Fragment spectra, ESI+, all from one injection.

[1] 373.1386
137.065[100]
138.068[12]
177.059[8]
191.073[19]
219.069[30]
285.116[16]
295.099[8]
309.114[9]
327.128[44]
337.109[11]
Reads as calcium adduct ion (CaC12H29O10+). Estimated probability 0.51. It comes off at 244 s.

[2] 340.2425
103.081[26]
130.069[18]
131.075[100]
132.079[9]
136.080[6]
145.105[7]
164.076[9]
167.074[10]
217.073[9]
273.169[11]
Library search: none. Candidate ion formulas, none certain: C18H34N3OS+, score 0.09. It comes off at 245 s.

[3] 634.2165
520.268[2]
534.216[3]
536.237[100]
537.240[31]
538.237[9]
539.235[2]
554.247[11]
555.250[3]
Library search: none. Formula: undetermined. Losses from the precursor: HPO3 to 554.247, H3PO4 to 536.237. It comes off at 250 s.

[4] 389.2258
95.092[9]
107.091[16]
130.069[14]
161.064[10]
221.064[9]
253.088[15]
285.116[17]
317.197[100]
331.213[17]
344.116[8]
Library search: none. Formula: undetermined. It comes off at 255 s.

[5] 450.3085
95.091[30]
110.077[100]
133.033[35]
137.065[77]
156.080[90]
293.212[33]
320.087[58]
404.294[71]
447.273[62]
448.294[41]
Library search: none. Formula: undetermined. It comes off at 268 s.

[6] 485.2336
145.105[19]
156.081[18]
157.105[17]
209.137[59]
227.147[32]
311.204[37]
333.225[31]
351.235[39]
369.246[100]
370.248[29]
Best ion formula, uncertain: C24H38O8P+. It comes off at 272 s.

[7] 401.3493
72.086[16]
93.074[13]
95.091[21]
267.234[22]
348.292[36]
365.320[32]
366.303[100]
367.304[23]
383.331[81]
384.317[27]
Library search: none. Formula: undetermined. It comes off at 284 s.

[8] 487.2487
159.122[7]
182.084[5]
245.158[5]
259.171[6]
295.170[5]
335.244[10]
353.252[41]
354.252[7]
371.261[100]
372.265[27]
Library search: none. Candidate ion formulas, none certain: C23H39N2O7S+, score 0.08. It comes off at 284 s.

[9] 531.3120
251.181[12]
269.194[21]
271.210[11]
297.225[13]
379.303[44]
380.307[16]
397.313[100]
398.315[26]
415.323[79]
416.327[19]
Best ion formula, uncertain: C27H48O8P+. A better scan would help confirm this. It comes off at 286 s.

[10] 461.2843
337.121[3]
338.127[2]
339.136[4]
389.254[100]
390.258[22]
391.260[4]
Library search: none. Candidate ion formulas, none certain: C26H41N2O3S+, score 0.09. It comes off at 293 s.

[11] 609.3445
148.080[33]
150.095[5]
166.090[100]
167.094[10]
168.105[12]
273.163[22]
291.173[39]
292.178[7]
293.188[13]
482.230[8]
Best ion formula, uncertain: C40H46N2NaO2+. Another ion of the same compound would help confirm this. Much of the strong signal is not assigned to this ion. It comes off at 299 s.

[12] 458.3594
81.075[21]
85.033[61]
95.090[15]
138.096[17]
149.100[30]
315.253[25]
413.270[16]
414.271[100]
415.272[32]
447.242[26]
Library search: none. Formula: undetermined. It comes off at 351 s.

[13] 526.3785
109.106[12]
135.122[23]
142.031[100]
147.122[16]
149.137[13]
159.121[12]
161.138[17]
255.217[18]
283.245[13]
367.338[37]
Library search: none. Candidate ion formulas, none certain: C26H56NO7S+, score 0.10. It comes off at 359 s.

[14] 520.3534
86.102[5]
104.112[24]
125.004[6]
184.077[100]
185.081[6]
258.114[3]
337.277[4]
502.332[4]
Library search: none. Candidate ion formulas, none certain: C30H51NO4P+, score 0.51. If right, neutral C30H50NO4P, [M+H]+. It comes off at 387 s.

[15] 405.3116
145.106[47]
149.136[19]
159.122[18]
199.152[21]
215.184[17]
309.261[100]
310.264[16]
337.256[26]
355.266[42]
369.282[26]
Best ion formula, uncertain: C27H42NaO+. Another ion of the same compound would help confirm this. Much of the strong signal is not assigned to this ion. It comes off at 406 s.

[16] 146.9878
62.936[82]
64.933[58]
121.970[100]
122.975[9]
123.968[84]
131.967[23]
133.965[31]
Likely inorganic or metal-containing ion. Estimated probability 0.80. It comes off at 454 s.

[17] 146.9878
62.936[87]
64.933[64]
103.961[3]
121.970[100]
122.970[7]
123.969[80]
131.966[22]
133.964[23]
Likely inorganic or metal-containing ion. Estimated probability 0.80. It comes off at 485 s.

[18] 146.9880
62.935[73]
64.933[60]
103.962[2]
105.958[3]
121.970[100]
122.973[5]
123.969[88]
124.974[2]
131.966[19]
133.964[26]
Likely inorganic or metal-containing ion. Estimated probability 0.80. It comes off at 518 s.

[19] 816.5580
99.084[13]
108.091[14]
115.080[18]
117.095[23]
133.090[18]
137.111[12]
175.137[22]
184.077[100] [C12H10NO+]
185.083[10]
233.178[25]
Best ion formula, uncertain: C47H79NO8P+. It comes off at 522 s.

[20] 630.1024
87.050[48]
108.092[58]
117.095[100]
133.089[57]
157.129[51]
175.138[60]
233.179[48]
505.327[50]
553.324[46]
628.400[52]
Likely siloxane background ion. A better scan would help confirm this. Estimated probability 0.93. It comes off at 541 s.

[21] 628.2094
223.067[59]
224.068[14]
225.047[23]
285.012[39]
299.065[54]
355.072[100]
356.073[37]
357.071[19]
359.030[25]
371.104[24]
Likely siloxane background ion. Estimated probability 0.95. It comes off at 544 s.

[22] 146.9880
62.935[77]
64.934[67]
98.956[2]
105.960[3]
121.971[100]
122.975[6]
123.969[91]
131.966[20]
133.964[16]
Likely inorganic or metal-containing ion. Estimated probability 0.80. It comes off at 550 s.

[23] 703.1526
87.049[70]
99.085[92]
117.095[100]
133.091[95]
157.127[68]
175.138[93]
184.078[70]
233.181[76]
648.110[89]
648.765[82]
Likely siloxane background ion. A better scan would help confirm this. Estimated probability 0.89. It comes off at 570 s.

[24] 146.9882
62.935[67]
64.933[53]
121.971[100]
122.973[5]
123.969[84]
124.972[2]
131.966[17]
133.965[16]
Likely inorganic or metal-containing ion. Estimated probability 0.80. It comes off at 581 s.

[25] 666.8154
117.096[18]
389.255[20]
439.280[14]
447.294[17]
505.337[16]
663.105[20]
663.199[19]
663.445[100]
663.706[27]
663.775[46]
Likely inorganic or metal-containing ion. A better scan would help confirm this. Estimated probability 0.69. It comes off at 606 s.

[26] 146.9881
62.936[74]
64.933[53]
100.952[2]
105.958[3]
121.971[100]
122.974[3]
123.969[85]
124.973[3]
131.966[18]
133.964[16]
Likely inorganic or metal-containing ion. Estimated probability 0.80. It comes off at 612 s.

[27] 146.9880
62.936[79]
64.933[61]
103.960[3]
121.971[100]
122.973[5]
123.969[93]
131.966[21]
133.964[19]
Likely inorganic or metal-containing ion. Estimated probability 0.80. It comes off at 643 s.

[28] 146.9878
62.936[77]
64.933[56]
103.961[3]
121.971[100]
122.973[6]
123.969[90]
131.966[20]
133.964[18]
Likely inorganic or metal-containing ion. Estimated probability 0.80. It comes off at 674 s.

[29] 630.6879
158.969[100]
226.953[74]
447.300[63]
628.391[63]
Likely inorganic or metal-containing ion. Estimated probability 0.80. It comes off at 696 s.

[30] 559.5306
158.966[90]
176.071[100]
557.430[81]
Likely inorganic or metal-containing ion. A better scan would help confirm this. Estimated probability 0.77. It comes off at 696 s.

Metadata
Instrument: impact
Method: LC-MS C18 positive ESI, maXis Impact
Run type: pooled QC
Keywords: Chagas, fecal, Trypanosoma cruzi
